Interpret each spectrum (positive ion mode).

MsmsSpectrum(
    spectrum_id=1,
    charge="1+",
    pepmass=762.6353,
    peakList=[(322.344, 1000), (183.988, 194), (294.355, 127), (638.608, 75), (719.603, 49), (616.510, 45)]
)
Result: Best ion formula, uncertain: C43H89NO7P+. A better scan would help confirm this. RT = 3693 s

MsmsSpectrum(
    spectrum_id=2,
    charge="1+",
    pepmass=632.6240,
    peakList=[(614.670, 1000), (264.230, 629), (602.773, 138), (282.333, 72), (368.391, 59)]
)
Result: Best ion formula, uncertain: C42H80NO2+. The selected precursor is its M+2 isotope peak. RT = 3749 s

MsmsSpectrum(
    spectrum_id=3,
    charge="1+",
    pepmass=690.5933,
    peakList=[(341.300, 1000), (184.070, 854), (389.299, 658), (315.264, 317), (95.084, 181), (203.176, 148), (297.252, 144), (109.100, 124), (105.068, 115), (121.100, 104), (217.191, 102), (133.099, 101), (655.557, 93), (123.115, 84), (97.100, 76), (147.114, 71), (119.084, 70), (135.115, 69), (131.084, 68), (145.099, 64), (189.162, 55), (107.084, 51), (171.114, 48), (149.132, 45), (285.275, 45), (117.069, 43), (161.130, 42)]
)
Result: Reads as inorganic or metal-containing ion. A better scan would help confirm this. Confidence 0.78. RT = 3801 s

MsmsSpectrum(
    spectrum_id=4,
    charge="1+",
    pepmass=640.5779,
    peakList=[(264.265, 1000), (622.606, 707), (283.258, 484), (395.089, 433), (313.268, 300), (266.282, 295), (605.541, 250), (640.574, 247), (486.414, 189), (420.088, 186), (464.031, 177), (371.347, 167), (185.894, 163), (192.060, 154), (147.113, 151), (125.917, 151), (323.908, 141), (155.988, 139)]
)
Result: Mass differences fit H2O + NH3 to 605.541. Small ions: 147.113 C6H15N2O2+. RT = 3806 s

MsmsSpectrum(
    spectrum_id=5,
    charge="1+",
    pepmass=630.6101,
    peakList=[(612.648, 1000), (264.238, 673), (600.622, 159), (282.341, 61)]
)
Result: Reads as inorganic or metal-containing ion. Confidence 0.80. RT = 3823 s

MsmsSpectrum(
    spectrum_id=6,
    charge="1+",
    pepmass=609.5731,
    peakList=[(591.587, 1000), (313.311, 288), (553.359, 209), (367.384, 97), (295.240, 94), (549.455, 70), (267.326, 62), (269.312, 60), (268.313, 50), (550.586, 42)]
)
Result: Best ion formula, uncertain: C39H75O4+. The selected precursor is its M+2 isotope peak. RT = 3918 s

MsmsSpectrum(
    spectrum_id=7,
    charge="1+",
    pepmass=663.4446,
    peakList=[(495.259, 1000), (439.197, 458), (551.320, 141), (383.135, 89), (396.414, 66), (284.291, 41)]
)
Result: Formula candidates: C38H63O9+ (61% of fragment height). RT = 4061 s

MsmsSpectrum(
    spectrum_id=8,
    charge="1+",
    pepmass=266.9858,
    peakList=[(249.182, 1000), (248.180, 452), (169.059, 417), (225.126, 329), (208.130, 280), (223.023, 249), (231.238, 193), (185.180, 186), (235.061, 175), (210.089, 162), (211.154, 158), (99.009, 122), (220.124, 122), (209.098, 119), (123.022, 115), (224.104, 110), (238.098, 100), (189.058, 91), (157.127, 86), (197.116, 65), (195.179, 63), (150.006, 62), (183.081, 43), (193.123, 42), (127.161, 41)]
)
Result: Reads as inorganic or metal-containing ion. A better scan would help confirm this. Confidence 0.78. RT = 4065 s

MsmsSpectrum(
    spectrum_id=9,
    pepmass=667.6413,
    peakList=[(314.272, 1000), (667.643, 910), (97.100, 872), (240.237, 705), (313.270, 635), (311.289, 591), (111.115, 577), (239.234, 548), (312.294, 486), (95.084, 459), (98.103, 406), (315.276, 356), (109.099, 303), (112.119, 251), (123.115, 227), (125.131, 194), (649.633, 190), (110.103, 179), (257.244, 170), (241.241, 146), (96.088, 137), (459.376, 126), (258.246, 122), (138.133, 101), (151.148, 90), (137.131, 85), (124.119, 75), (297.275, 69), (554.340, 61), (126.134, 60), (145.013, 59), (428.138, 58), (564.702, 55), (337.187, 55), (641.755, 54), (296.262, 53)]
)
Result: Mass differences fit H2O to 649.633. Small ions: 151.148 C11H19+. RT = 4084 s

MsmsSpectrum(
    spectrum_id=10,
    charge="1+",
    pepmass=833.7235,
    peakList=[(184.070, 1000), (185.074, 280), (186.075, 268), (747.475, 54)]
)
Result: Best ion formula, uncertain: C46H98N4O6P+. This ion alone may not settle the call. RT = 4119 s

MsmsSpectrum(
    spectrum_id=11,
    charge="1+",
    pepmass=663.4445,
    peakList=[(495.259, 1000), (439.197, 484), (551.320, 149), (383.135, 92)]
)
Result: Formula candidates: C38H63O9+ (86% of fragment height). RT = 4123 s

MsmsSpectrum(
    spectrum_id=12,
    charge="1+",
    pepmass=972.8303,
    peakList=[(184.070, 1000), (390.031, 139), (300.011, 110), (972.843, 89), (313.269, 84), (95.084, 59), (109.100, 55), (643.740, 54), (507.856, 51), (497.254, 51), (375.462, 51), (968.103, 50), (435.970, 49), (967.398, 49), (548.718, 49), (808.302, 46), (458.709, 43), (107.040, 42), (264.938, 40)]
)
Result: Best ion formula, uncertain: C57H115NO8P+. A better scan would help confirm this. RT = 4128 s

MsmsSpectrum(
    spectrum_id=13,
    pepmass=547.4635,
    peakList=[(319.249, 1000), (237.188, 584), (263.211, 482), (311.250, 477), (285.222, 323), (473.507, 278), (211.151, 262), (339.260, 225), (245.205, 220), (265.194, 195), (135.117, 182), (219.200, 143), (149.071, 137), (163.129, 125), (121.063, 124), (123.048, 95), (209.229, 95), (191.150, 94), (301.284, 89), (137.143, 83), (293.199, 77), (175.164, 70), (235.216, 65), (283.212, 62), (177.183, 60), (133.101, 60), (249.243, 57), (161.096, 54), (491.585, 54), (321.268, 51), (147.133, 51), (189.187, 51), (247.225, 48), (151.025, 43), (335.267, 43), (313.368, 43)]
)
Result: Small ions: 135.117 C10H15+, 133.101 C10H13+. RT = 4180 s

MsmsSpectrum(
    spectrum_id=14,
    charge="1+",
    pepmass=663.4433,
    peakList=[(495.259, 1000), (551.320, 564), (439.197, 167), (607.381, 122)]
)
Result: Formula candidates: C38H63O9+ (96% of fragment height). Mass differences fit C4H8 to 607.381. RT = 4191 s

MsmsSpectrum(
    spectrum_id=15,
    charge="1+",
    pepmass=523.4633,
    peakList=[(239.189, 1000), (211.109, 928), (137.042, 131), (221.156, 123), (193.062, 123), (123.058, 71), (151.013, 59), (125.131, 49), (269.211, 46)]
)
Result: Best ion formula, uncertain: C33H61O4+. The selected precursor is its M+2 isotope peak. RT = 4230 s

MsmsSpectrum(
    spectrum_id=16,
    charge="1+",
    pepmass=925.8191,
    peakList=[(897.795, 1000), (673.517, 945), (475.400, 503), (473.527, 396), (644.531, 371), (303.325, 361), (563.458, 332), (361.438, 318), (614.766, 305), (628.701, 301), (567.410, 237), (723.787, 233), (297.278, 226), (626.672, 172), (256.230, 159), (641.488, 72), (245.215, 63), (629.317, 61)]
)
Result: Best ion formula, uncertain: C60H109O6+. A better scan would help confirm this. RT = 4289 s

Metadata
Source: Homo sapiens
Acquired on: LTQ Orbitrap Velos
Sample: strain: Calu-3; extract: MPLEx chloroform/methanol, organic phase (lipids); material: cultured lung cells, lipid extract; time: 36 h; treatment: pandemic H1N1 influenza virus (Cal04); method: lipidomics LC-MS/MS, positive mode, C18 column, LTQ Orbitrap Velos
Project: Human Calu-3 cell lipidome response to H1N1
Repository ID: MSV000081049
